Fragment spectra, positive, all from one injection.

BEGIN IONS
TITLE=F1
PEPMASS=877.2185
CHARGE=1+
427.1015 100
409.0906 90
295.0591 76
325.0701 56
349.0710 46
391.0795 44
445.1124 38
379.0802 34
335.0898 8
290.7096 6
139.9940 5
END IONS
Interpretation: Tentatively O=c1cc(-c2ccc(O)cc2)oc2c(Cc3c(O)c(C4OC(CO)C(O)C(O)C4O)c(O)c4c(=O)cc(-c5ccc(O)cc5)oc34)c(O)c(C3OC(CO)C(O)C(O)C3O)c(O)c12 or a related isomer (C43H40O20, [M+H]+). tR 313 s.
Ranked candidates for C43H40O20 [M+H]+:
O=c1cc(-c2ccc(O)cc2)oc2c(Cc3c(O)c(C4OC(CO)C(O)C(O)C4O)c(O)c4c(=O)cc(-c5ccc(O)cc5)oc34)c(O)c(C3OC(CO)C(O)C(O)C3O)c(O)c12 (0.35)
not listed (0.65)
Assigned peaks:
295.0591 C17H11O5+
325.0701 C18H13O6+
349.0710 C20H13O6+
379.0802 C21H15O7+
409.0906 C22H17O8+
427.1015 C22H19O9+
445.1124 C22H21O10+

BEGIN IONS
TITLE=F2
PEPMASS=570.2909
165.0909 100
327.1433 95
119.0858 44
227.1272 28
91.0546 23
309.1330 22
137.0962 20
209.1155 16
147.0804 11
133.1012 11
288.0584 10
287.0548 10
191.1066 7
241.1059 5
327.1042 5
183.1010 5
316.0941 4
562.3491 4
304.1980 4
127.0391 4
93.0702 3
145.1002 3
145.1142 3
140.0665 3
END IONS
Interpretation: Fragments with one fitting formula: 165.0909 C10H13O2+, 137.0962 C9H13O+, 133.1012 C10H13+, 119.0858 C9H11+, 91.0546 C7H7+. Commonly read as 91.0546 (benzyl or tropylium), though other structures fit. No formula scored well. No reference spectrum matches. tR 315 s.

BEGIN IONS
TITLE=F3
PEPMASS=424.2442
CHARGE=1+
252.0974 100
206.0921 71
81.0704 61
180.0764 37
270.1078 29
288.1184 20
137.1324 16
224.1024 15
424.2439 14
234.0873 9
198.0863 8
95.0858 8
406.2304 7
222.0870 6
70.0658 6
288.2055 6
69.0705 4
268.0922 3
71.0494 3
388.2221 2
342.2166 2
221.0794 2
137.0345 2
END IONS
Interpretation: Best ion formula, uncertain: C21H34N3O6+. tR 315 s.
Assigned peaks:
69.0705 C5H9+
70.0658 C4H8N+
81.0704 C6H9+
95.0858 C7H11+
137.1324 C10H17+
180.0764 C8H10N3O2+
198.0863 C8H12N3O3+
206.0921 C10H12N3O2+
222.0870 C10H12N3O3+
224.1024 C10H14N3O3+
234.0873 C11H12N3O3+
252.0974 C11H14N3O4+
270.1078 C11H16N3O5+
288.1184 C11H18N3O6+
424.2439 precursor

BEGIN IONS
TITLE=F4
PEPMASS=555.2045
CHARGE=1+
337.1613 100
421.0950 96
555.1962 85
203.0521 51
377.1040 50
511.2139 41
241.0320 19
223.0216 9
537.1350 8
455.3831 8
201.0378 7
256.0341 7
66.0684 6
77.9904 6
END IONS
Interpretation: Mass differences fit CO2 to 511.2139. Formula candidates: C24H36NaO13+, score 0.79; C30H35O8S+, score 0.12. If right, neutral C24H36O13, [M+Na]+. Under C24H36NaO13+: fragments: 511.2139 C23H36NaO11+, 421.0950 C14H22NaO13+, 377.1040 C13H22NaO11+, 337.1613 C16H26NaO6+, 241.0320 C8H10NaO7+, 223.0216 C8H8NaO6+, 203.0521 C6H12NaO6+, 201.0378 C6H10NaO6+. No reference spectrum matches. tR 320 s.

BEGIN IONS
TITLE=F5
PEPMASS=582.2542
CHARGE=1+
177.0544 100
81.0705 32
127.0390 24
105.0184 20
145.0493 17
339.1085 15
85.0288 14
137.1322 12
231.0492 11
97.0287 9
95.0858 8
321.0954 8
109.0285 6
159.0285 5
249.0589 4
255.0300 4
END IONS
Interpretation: Best ion formula, uncertain: C28H40NO12+. A better scan would help confirm this. tR 321 s.
Assigned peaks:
81.0705 C6H9+
85.0288 C4H5O2+
95.0858 C7H11+
97.0287 C5H5O2+
105.0184 C3H5O4+
109.0285 C6H5O2+
127.0390 C6H7O3+
137.1322 C10H17+
145.0493 C6H9O4+
159.0285 C6H7O5+
177.0544 C10H9O3+
231.0492 C9H11O7+

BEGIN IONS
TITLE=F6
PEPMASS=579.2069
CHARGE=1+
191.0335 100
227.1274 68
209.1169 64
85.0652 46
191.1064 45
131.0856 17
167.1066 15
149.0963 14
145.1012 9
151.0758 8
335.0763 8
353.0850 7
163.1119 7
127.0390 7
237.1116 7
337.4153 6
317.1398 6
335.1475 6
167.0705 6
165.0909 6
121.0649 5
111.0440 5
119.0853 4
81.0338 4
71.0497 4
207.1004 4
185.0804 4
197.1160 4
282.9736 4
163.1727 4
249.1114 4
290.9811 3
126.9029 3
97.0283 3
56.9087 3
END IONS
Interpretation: Best ion formula, uncertain: C28H35O13+. tR 323 s.
Assigned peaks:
71.0497 C4H7O+
81.0338 C5H5O+
85.0652 C5H9O+
111.0440 C6H7O2+
119.0853 C9H11+
121.0649 C8H9O+
127.0390 C6H7O3+
131.0856 C10H11+
145.1012 C11H13+
149.0963 C10H13O+
151.0758 C9H11O2+
163.1119 C11H15O+
165.0909 C10H13O2+
167.0705 C9H11O3+
167.1066 C10H15O2+
191.0335 C10H7O4+
191.1064 C12H15O2+
209.1169 C12H17O3+
227.1274 C12H19O4+
237.1116 C13H17O4+
335.0763 C16H15O8+

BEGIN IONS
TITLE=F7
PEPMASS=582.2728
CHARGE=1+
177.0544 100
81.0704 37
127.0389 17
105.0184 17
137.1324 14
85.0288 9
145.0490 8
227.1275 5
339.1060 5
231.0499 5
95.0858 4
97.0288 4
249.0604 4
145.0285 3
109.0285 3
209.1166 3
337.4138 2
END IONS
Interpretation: Fragments with one fitting formula: 137.1324 C10H17+, 127.0389 C6H7O3+, 105.0184 C3H5O4+, 85.0288 C4H5O2+. No formula scored well. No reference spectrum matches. tR 325 s.

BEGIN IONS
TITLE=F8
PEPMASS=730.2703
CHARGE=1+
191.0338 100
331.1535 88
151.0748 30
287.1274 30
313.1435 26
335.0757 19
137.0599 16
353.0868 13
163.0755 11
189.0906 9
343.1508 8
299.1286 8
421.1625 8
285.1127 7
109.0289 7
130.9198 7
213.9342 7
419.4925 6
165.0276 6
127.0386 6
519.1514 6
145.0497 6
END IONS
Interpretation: Fragments with one fitting formula: 145.0497 C6H9O4+, 137.0599 C8H9O2+, 127.0386 C6H7O3+. No formula scored well. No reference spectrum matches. tR 326 s.

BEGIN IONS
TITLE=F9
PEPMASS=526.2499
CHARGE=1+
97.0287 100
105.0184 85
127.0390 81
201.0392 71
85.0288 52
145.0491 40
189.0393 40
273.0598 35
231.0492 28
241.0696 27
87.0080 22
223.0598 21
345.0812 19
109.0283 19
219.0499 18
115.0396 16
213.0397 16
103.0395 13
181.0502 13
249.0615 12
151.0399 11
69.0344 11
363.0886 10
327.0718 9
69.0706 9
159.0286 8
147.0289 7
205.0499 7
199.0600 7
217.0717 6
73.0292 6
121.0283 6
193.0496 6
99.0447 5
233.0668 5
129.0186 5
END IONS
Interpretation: Best ion formula, uncertain: C22H40NO13+. tR 326 s.
Assigned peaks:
69.0344 C4H5O+
69.0706 C5H9+
73.0292 C3H5O2+
85.0288 C4H5O2+
87.0080 C3H3O3+
97.0287 C5H5O2+
99.0447 C5H7O2+
103.0395 C4H7O3+
105.0184 C3H5O4+
109.0283 C6H5O2+
115.0396 C5H7O3+
121.0283 C7H5O2+
127.0390 C6H7O3+
129.0186 C5H5O4+
145.0491 C6H9O4+
147.0289 C5H7O5+
159.0286 C6H7O5+
181.0502 C9H9O4+
189.0393 C7H9O6+
193.0496 C10H9O4+
199.0600 C9H11O5+
201.0392 C8H9O6+
205.0499 C11H9O4+
213.0397 C9H9O6+
219.0499 C8H11O7+
223.0598 C11H11O5+
231.0492 C9H11O7+
241.0696 C11H13O6+
273.0598 C11H13O8+

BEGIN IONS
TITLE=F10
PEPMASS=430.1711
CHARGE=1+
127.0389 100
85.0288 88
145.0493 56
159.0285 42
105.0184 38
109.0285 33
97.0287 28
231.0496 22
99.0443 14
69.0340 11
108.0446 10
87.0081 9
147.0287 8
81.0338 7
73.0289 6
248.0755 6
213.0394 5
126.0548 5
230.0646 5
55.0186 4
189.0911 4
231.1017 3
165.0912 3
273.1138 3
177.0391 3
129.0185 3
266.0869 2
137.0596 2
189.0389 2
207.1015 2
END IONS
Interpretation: Tentatively C=CCc1ccc(OC2OC(COC(=O)CC(=O)O)C(O)C(O)C2O)c(OC)c1 or a related isomer (C19H24O10, [M+NH4]+). tR 328 s.
Ranked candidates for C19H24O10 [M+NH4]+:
C=CCc1ccc(OC2OC(COC(=O)CC(=O)O)C(O)C(O)C2O)c(OC)c1 (0.26)
not listed (0.74)
Assigned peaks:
55.0186 C3H3O+
69.0340 C4H5O+
73.0289 C3H5O2+
81.0338 C5H5O+
85.0288 C4H5O2+
87.0081 C3H3O3+
97.0287 C5H5O2+
99.0443 C5H7O2+
105.0184 C3H5O4+
109.0285 C6H5O2+
127.0389 C6H7O3+
145.0493 C6H9O4+
147.0287 C5H7O5+
159.0285 C6H7O5+
213.0394 C9H9O6+
231.0496 C9H11O7+
248.0755 C9H14NO7+

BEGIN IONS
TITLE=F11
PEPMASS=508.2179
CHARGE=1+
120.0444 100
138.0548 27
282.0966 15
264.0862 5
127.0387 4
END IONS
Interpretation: Best ion formula, uncertain: C25H34NO10+. A better scan would help confirm this. tR 328 s.
Assigned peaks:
264.0862 C13H14NO5+
282.0966 C13H16NO6+

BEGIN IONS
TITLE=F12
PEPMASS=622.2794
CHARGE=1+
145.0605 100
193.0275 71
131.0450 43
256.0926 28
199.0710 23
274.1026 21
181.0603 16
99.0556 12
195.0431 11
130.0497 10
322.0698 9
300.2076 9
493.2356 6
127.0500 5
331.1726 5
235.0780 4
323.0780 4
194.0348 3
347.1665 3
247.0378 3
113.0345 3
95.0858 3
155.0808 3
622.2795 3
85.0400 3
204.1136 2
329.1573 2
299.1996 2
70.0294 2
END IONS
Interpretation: Fragments with one fitting formula: 145.0605 C5H9N2O3+, 130.0497 C5H8NO3+, 127.0500 C5H7N2O2+, 99.0556 C4H7N2O+. Formula candidates: C30H44N3O9S+, score 0.20. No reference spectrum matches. tR 330 s.

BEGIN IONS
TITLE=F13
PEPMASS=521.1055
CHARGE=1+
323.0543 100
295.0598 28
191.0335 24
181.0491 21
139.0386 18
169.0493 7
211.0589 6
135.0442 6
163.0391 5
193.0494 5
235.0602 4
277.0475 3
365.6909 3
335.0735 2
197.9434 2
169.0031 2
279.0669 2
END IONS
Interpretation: Ion C27H21O11+, likely [M+H]+ of C27H20O11; structure open. tR 330 s.
Ranked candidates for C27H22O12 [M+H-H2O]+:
Lithospermic acid, O=C(C=Cc1ccc(O)c2c1C(C(=O)O)C(c1ccc(O)c(O)c1)O2)OC(Cc1ccc(O)c(O)c1)C(=O)O (0.09)
O=C(O)C=Cc1ccc(O)c2c1C(C(=O)OC(Cc1ccc(O)c(O)c1)C(=O)O)C(c1ccc(O)c(O)c1)O2 (0.08)
not listed (0.83)
Assigned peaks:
135.0442 C8H7O2+
139.0386 C7H7O3+
163.0391 C9H7O3+
169.0493 C8H9O4+
181.0491 C9H9O4+
191.0335 C10H7O4+
193.0494 C10H9O4+
295.0598 C17H11O5+
323.0543 C18H11O6+

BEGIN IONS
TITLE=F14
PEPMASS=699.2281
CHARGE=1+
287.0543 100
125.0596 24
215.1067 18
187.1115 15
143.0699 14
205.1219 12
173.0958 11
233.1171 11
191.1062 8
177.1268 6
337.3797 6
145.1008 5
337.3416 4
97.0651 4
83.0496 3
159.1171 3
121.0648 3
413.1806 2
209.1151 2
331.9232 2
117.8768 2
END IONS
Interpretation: Formula candidates: C35H39O15+, score 0.80. If right, neutral C35H38O15, [M+H]+. Under C35H39O15+: fragments: 287.0543 C15H11O6+, 233.1171 C14H17O3+, 215.1067 C14H15O2+, 205.1219 C13H17O2+, 191.1062 C12H15O2+, 187.1115 C13H15O+, 177.1268 C12H17O+, 173.0958 C12H13O+, 145.1008 C11H13+, 143.0699 C7H11O3+, 125.0596 C7H9O2+. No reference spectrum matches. tR 331 s.

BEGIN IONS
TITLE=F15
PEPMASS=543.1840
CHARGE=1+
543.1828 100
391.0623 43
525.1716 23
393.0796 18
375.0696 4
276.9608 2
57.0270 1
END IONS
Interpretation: Best ion formula, uncertain: C26H32NaO11+. tR 335 s.
Assigned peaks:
375.0696 C18H15O9+
391.0623 C16H16NaO10+
393.0796 C16H18NaO10+
525.1716 C26H30NaO10+ loss of H2O
543.1828 precursor

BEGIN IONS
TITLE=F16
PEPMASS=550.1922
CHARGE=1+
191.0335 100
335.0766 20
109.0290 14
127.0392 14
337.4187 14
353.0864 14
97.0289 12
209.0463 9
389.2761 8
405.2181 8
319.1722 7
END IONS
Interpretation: Best ion formula, uncertain: C26H32NO12+. tR 335 s.
Assigned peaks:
97.0289 C5H5O2+
109.0290 C6H5O2+
127.0392 C6H7O3+
191.0335 C10H7O4+
335.0766 C16H15O8+
353.0864 C16H17O9+

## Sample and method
Organism or sample type: Plectranthus bipinnatus
Acquired on: Orbitrap Fusion
Material: stem
Setting: botanical garden, adult live plants
Dataset: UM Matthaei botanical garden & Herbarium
